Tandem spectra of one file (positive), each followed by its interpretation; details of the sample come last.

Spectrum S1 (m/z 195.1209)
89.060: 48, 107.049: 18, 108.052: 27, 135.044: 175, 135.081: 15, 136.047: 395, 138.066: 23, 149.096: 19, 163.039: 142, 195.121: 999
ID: Mass differences fit C3H9N to 136.047. RT 122 s.

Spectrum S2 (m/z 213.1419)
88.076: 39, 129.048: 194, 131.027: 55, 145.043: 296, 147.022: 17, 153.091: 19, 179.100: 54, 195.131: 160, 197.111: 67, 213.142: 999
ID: Mass differences fit H2O to 195.131. RT 246 s.

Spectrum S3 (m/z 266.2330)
97.101: 97 (C7H13+), 101.096: 62 (C6H13O+), 115.112: 915 (C7H15O+ from *C(C)COCCCC), 117.091: 408 (C6H13O2+ from *CC(C)OCC(C)O), 173.154: 999 (C10H21O2+ from *C(C)COC(C)COCCCC), 249.206: 573 (C13H29O4+ (NH3 lost))
ID: Likely Tri(propylene glycol) butyl ether, CCCCOCC(C)OCC(C)OCC(C)O (C13H28O4, [M+NH4]+). Class: Organooxygen compounds. Confidence 0.71. RT 316 s.
Chance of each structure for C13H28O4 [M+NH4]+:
Tri(propylene glycol) butyl ether, CCCCOCC(C)OCC(C)OCC(C)O, p=0.71
3-[3-(3-butoxypropoxy)propoxy]propan-1-ol, CCCCOCCCOCCCOCCCO, p=0.08
none of these, p=0.21

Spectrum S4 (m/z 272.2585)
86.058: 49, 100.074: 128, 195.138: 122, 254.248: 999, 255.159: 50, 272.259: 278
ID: Mass differences fit H2O to 254.248. Candidate ion formulas, none certain: C16H34NO2+, score 0.81. The first would be C16H33NO2 as [M+H]+. RT 323 s.

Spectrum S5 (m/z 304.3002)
80.050: 16 (C5H6N+), 91.054: 355 (C7H7+), 212.237: 190 (C14H30N+ (C7H8 lost)), 304.300: 999 (C21H38N+ (precursor))
ID: Ion C21H38N+, likely [M]+ of C21H38N; structure open. Confidence 0.82. RT 350 s.
Chance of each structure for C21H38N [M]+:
Benzododecinium, CCCCCCCCCCCC[N+](C)(C)Cc1ccccc1, p=0.30
benzyl-dodecan-2-yl-dimethylazanium, CCCCCCCCCCC(C)[N+](C)(C)Cc1ccccc1, p=0.05
none of these, p=0.65

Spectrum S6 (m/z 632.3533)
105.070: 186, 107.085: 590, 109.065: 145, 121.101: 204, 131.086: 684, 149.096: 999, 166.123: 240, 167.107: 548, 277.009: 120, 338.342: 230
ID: Candidate ion formulas, none certain: C29H56NNaO10P+, score 0.08. RT 372 s.

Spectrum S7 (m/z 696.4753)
383.141: 441 (C22H24O4P+), 437.187: 251, 439.203: 571 (C26H32O4P+), 455.197: 250 (C26H32O5P+), 493.250: 282, 495.266: 252 (C30H40O4P+), 511.261: 999 (C30H40O5P+), 567.323: 684 (C34H48O5P+), 623.385: 837 (C38H56O5P+ (C4H11N lost)), 679.448: 566 (C42H64O5P+ (NH3 lost))
ID: Ion formula probably C42H67NO5P+. Confidence 0.62. RT 377 s.

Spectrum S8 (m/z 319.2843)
85.101: 213 (C6H13+), 89.060: 999, 133.086: 191, 151.097: 301 (C6H15O4+)
ID: [M+H]+ of C18H38O4; probably Triethylene Glycol Monododecyl Ether, CCCCCCCCCCCCOCCOCCOCCO or a near isomer. Class: Organooxygen compounds. Confidence 0.80. RT 379 s.
Chance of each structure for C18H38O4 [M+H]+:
Triethylene Glycol Monododecyl Ether, CCCCCCCCCCCCOCCOCCOCCO, p=0.80
none of these, p=0.20

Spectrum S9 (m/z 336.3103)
83.086: 35, 85.101: 156 (C6H13+), 89.060: 999, 95.086: 30, 97.101: 35, 107.070: 52 (C4H11O3+), 133.086: 296, 151.096: 622 (C6H15O4+), 319.284: 242 (C18H39O4+ (NH3 lost))
ID: [M+NH4]+ of C18H38O4; probably Triethylene Glycol Monododecyl Ether, CCCCCCCCCCCCOCCOCCOCCO or a near isomer. Class: Organooxygen compounds. Confidence 0.72. RT 379 s.
Chance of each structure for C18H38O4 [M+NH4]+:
Triethylene Glycol Monododecyl Ether, CCCCCCCCCCCCOCCOCCOCCO, p=0.72
2-[2-[2-(10-methylundecoxy)ethoxy]ethoxy]ethanol, CC(C)CCCCCCCCCOCCOCCOCCO, p=0.06
2-[2-[2-(3-methylundecoxy)ethoxy]ethoxy]ethanol, CCCCCCCCC(C)CCOCCOCCOCCO, p=0.05
2-[2-[2-(9-methylundecoxy)ethoxy]ethoxy]ethanol, CCC(C)CCCCCCCCOCCOCCOCCO, p=0.04
2-[2-[2-(5-methylundecoxy)ethoxy]ethoxy]ethanol, CCCCCCC(C)CCCCOCCOCCOCCO, p=0.03
none of these, p=0.10

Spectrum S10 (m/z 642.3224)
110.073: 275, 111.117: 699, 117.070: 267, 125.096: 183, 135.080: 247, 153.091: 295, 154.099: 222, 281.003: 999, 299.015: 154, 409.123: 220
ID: No annotation. RT 381 s.

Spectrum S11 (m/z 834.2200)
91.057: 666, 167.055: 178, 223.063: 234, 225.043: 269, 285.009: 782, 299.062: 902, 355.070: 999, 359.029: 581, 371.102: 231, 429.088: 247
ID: Likely siloxane background ion. Confidence 0.95. RT 383 s.

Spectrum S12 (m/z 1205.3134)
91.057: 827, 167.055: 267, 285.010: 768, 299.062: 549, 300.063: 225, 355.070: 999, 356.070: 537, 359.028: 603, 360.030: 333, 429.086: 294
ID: Likely siloxane background ion. Confidence 0.95. RT 387 s.

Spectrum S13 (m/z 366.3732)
81.070: 353 (C6H9+), 83.086: 633 (C6H11+), 95.085: 474 (C7H11+), 97.101: 631 (C7H13+), 109.101: 273 (C8H13+), 111.117: 304 (C8H15+), 135.117: 278 (C10H15+), 331.336: 365 (C24H43+ (H2O + NH3 lost)), 349.347: 492 (C24H45O+ (NH3 lost)), 366.373: 999 (C24H48NO+ (precursor))
ID: Ion C24H48NO+, likely [M+H]+ of C24H47NO; structure open. Class: Fatty Acyls. Confidence 0.93. RT 388 s.

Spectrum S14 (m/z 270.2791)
126.066: 41, 133.086: 41, 158.154: 332 (C9H20NO+), 239.148: 49, 270.279: 999 (C17H36NO+ (precursor))
ID: Ion C17H36NO+, likely [M+H]+ of C17H35NO; structure open. Confidence 0.79. RT 393 s.

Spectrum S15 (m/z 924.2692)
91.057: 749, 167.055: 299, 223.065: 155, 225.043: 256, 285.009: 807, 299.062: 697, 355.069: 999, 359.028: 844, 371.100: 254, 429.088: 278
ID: Likely siloxane background ion. Confidence 0.95. RT 393 s.

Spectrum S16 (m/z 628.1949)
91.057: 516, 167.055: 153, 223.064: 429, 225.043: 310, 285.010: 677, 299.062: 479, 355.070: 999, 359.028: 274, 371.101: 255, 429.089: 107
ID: Likely siloxane background ion. Confidence 0.95. RT 405 s.

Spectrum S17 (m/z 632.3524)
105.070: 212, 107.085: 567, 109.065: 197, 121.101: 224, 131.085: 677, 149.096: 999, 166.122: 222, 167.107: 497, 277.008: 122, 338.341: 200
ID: Not annotated. RT 407 s.

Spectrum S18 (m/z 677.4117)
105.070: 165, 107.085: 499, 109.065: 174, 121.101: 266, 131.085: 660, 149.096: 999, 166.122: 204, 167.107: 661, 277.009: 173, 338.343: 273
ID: No annotation. RT 407 s.

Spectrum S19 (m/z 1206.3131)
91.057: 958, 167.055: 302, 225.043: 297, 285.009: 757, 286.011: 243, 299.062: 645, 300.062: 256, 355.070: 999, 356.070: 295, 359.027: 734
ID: Likely siloxane background ion. Confidence 0.95. RT 408 s.

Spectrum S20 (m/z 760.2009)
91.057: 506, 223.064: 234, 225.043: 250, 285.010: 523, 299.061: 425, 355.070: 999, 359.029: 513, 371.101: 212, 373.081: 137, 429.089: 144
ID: Likely siloxane background ion. Confidence 0.95. RT 431 s.

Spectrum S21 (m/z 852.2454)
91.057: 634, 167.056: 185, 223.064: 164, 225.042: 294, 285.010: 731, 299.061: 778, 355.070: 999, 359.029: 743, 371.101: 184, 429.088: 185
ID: Likely siloxane background ion. Confidence 0.95. RT 437 s.

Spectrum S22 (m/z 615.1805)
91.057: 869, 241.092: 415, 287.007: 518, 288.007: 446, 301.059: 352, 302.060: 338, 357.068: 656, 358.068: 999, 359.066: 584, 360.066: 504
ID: No confident match or formula. RT 441 s.

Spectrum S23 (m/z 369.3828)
87.977: 45, 324.326: 999 (C21H42NO+ (C2H7N lost)), 369.385: 638 (C23H49N2O+ (precursor))
ID: [M+H]+ of C23H48N2O; a weak lead is Stearamidopropyl dimethylamine, CCCCCCCCCCCCCCCCCC(=O)NCCCN(C)C or something close to it. Class: Fatty Acyls. Confidence 0.52. RT 447 s.
Chance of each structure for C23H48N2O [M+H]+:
Stearamidopropyl dimethylamine, CCCCCCCCCCCCCCCCCC(=O)NCCCN(C)C, p=0.48
none of these, p=0.52

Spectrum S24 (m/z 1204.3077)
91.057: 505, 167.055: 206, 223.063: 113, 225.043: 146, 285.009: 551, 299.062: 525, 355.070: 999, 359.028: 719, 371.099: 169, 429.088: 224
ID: Likely siloxane background ion. Confidence 0.95. RT 447 s.

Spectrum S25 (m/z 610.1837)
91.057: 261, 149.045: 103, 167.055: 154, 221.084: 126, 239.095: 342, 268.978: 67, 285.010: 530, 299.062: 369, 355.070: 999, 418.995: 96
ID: Likely siloxane background ion. Confidence 0.95. RT 447 s.

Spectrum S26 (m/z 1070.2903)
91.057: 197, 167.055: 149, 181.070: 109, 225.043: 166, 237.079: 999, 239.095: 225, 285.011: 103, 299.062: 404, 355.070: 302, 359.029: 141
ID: Likely siloxane background ion. Confidence 0.95. RT 453 s.

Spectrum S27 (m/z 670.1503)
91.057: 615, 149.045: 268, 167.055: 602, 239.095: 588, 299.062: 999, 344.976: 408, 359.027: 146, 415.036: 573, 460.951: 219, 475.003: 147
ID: Likely siloxane background ion. Confidence 0.95. RT 467 s.

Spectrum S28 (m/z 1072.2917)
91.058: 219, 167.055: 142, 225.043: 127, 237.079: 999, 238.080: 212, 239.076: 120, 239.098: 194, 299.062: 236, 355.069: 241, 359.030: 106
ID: Likely siloxane background ion. Confidence 0.95. RT 469 s.

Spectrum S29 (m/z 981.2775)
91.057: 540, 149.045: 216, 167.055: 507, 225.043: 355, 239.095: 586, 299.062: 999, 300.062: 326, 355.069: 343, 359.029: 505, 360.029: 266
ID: No annotation. RT 476 s.

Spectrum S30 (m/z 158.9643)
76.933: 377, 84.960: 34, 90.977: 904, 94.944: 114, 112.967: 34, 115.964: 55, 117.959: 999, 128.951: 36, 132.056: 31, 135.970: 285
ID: Likely inorganic or metal-containing ion. Confidence 0.80. RT 486 s.

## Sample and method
Instrument: Q Exactive
Run type: blank
Method: Q Exactive LC-MS
Study: DOM - Curacao Coral Reef
